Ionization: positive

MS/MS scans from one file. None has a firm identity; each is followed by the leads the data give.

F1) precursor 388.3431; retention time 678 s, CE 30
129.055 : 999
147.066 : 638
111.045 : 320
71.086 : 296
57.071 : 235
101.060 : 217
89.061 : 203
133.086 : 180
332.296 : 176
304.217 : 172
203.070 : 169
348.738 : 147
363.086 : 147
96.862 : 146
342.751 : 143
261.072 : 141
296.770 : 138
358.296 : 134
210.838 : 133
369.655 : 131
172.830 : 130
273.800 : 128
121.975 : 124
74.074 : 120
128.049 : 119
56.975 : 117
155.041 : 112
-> Tentatively Di(2-ethylhexyl) adipate, CCCCC(CC)COC(=O)CCCCC(=O)OCC(CC)CCCC (C22H42O4, [M+NH4]+). Likely class: Fatty Acyls. (p = 0.58).
Fragment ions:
358.296: C20H40NO4+ (loss of C2H6)
147.066: C6H11O4+
129.055: C6H9O3+
111.045: C6H7O2+
101.060: C5H9O2+
71.086: C5H11+
57.071: C4H9+
Chance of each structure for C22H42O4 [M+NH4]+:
Di(2-ethylhexyl) adipate, CCCCC(CC)COC(=O)CCCCC(=O)OCC(CC)CCCC (58%)
Dioctyl adipate, CCCCCCCCOC(=O)CCCCC(=O)OCCCCCCCC (18%)
dioctan-2-yl hexanedioate, CCCCCCC(C)OC(=O)CCCCC(=O)OC(C)CCCCCC (4%)
something else (20%)

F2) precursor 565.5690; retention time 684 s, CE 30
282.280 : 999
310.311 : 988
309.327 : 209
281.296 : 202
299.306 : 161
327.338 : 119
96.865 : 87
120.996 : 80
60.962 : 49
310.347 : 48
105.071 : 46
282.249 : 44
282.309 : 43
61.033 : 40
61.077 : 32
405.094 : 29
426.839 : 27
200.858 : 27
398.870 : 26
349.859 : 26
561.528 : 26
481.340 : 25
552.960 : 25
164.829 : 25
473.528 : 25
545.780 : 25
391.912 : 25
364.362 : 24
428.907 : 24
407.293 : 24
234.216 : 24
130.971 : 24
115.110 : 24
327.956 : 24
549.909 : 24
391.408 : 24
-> [M+H]+ of C36H72N2O2; probably N-[2-(hexadecanoylamino)ethyl]octadecanamide, CCCCCCCCCCCCCCCCCC(=O)NCCNC(=O)CCCCCCCCCCCCCCC or a near isomer. (p = 0.70).
Fragment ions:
327.338: C20H43N2O+
310.311: C20H40NO+
309.327: C20H41N2+
299.306: C18H39N2O+
282.280: C18H36NO+
281.296: C18H37N2+
105.071: C8H9+
Chance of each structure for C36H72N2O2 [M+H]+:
N-[2-(hexadecanoylamino)ethyl]octadecanamide, CCCCCCCCCCCCCCCCCC(=O)NCCNC(=O)CCCCCCCCCCCCCCC (70%)
something else (30%)

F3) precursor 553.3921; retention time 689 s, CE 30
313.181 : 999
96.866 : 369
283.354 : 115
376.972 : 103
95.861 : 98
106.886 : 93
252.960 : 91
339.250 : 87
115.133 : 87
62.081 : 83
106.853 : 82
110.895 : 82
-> Ion formula C30H58NaO5S+; adduct and structure open. This ion alone may not settle the call.

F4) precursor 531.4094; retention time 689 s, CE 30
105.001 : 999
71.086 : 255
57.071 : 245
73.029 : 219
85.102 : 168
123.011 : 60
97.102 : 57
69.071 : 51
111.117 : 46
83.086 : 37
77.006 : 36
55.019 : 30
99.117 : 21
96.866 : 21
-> [M+H]+ of C30H58O5S; probably CCCCCCCCCCCCOC(=O)CCSCCC(=O)OCCCCCCC(O)CCCCC or a near isomer. Likely class: Carboxylic acids and derivatives. (p = 0.87).
Fragment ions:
123.011: C3H7O3S+
111.117: C8H15+
105.001: C3H5O2S+
97.102: C7H13+
85.102: C6H13+
73.029: C3H5O2+
71.086: C5H11+
69.071: C5H9+
57.071: C4H9+
Chance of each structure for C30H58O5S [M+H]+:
Didodecyl 3,3'-sulphinylbispropionate, CCCCCCCCCCCCOC(=O)CC[S+]([O-])CCC(=O)OCCCCCCCCCCCC (30%)
CCCCCCCCCCCCOC(=O)CCSCCC(=O)OCCCCCCC(O)CCCCC (5%)
CCCCCCCCCCCCOC(=O)CCSCC(O)C(=O)OCCCCCCCCCCCC (4%)
CC(C)CCCCCCCCCOC(=O)CC[S+]([O-])CCC(=O)OCCCCCCCCCC(C)C (in silico) (3%)
CCCCCCCCCCCCOC(=O)CCSCCC(=O)OCCCCCCCCCCCCO (in silico) (3%)
something else (55%)

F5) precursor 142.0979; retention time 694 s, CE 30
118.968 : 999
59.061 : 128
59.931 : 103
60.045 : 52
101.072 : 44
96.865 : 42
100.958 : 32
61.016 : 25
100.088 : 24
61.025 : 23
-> Ion formula C6H12N3O+; adduct and structure open. This ion alone may not settle the call. Much of the strong signal is not assigned to this ion.

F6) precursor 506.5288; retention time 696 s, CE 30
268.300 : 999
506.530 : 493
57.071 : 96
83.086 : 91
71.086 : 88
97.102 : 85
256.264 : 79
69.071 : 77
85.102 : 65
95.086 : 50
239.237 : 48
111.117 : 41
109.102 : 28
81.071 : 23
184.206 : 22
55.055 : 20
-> Ion formula C34H68NO+; adduct and structure open.

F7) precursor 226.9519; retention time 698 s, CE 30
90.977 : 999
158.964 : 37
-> Likely salt cluster ion: C3H3O6Na4+. (p = 0.97)

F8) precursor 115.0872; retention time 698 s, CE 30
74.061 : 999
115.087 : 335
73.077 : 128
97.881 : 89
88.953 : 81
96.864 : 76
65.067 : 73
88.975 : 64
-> Ion formula probably C5H11N2O+. (p = 0.51).
Fragment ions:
115.087: C5H11N2O+ precursor
74.061: C3H8NO+ (loss of C2H3N)
73.077: C3H9N2+ (loss of C2H2O)

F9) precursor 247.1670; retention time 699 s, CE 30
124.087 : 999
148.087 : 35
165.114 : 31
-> Ion formula probably C12H19N6+. (p = 0.74).
Fragment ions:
124.087: C6H10N3+ (loss of C6H9N3)

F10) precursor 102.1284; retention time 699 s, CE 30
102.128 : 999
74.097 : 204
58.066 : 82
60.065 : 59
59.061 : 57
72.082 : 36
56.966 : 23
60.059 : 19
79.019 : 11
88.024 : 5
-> Likely Triethylamine, CCN(CC)CC (C6H15N, [M+H]+). Likely class: Organonitrogen compounds. (p = 0.76).
Fragment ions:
102.128: C6H16N+ precursor
74.097: C4H12N+ (loss of C2H4)
72.082: C4H10N+ (loss of C2H6)
58.066: C3H8N+ (loss of C3H8)
Chance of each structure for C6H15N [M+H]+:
Triethylamine, CCN(CC)CC (76%)
something else (24%)

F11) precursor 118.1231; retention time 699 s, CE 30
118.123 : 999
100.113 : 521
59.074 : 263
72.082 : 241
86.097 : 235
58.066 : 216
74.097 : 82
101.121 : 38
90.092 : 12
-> Tentatively N,N-Diethylethanolamine, CCN(CC)CCO (C6H15NO, [M+H]+). Likely class: Organonitrogen compounds. (p = 0.60).
Fragment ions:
118.123: C6H16NO+ precursor
100.113: C6H14N+ (loss of H2O)
86.097: C5H12N+ (loss of CH4O)
74.097: C4H12N+ (loss of C2H4O)
72.082: C4H10N+ (loss of C2H6O)
58.066: C3H8N+ (loss of C3H8O)
Chance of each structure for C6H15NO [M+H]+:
N,N-Diethylethanolamine, CCN(CC)CCO (60%)
something else (40%)

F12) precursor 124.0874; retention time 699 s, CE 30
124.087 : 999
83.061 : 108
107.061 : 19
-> Ion formula C6H10N3+; adduct and structure open. Possibly formed in the source. (p = 0.98).
Fragment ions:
124.087: C6H10N3+ precursor
107.061: C6H7N2+ (loss of NH3)
83.061: C4H7N2+ (loss of C2H3N)

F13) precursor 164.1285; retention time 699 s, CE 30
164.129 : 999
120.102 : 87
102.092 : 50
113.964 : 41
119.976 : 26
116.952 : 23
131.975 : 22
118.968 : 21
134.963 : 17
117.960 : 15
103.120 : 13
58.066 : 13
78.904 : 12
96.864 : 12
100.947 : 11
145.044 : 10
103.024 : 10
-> C7H18NO3+; most likely C7H17NO3 as [M+H]+. No structure assigned.

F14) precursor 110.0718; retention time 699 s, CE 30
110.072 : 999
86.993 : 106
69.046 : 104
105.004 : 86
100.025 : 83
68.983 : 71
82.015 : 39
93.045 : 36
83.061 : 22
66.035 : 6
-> Ion formula C5H8N3+; adduct and structure open.

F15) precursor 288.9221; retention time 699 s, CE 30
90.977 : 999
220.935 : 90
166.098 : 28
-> Reads as inorganic or metal-containing ion. (p = 0.80)

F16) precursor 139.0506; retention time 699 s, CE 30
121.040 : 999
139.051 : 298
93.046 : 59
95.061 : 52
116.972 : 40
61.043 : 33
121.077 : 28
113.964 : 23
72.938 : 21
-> Losses from the precursor: H2O to 121.040. Formula candidates: C6H7N2O2+ (score 0.92, explains 41%). If right, neutral C6H6N2O2, [M+H]+. If C6H7N2O2+: peaks explained: 121.040 C6H5N2O+, 95.061 C5H7N2+, 93.046 C5H5N2+. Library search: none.
